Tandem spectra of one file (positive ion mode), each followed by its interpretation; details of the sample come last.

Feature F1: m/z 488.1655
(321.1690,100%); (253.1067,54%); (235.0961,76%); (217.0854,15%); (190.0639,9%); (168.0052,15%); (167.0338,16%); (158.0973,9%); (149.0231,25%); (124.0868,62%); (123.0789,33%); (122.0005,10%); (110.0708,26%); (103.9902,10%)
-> By mass alone: 124.0868 C6H10N3+, 110.0708 C5H8N3+. Possible markers: 110.0708 (histidine immonium). No confident formula. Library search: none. tR 625 s.

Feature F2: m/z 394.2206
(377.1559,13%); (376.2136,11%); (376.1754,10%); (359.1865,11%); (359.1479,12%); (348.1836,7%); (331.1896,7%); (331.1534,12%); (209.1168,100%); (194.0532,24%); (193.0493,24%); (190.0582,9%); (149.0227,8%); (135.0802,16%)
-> Formula candidates: C21H32NO6+ 0.87. Assuming C21H32NO6+: main product ions: 331.1896 C20H27O4+, 331.1534 C19H23O5+, 209.1168 C12H17O3+, 193.0493 C10H9O4+, 149.0227 C8H5O3+, 135.0802 C9H11O+. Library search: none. tR 603 s.

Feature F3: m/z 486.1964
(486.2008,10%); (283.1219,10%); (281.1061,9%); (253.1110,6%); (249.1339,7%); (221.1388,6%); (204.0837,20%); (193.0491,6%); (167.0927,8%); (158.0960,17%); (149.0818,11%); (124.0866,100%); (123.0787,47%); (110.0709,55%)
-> By mass alone: 158.0960 C11H12N+, 149.0818 C7H9N4+, 124.0866 C6H10N3+, 110.0709 C5H8N3+. Possible markers: 110.0709 (histidine immonium). No confident formula. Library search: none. tR 626 s.

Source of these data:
Source given for the study: environmental samples
Mass spectrometer: LTQ Orbitrap Elite
Preparation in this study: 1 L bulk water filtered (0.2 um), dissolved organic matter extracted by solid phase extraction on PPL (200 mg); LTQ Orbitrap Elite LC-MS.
Extract: solid phase extraction, PPL 200 mg
Material: bulk seawater dissolved organic matter
Dataset: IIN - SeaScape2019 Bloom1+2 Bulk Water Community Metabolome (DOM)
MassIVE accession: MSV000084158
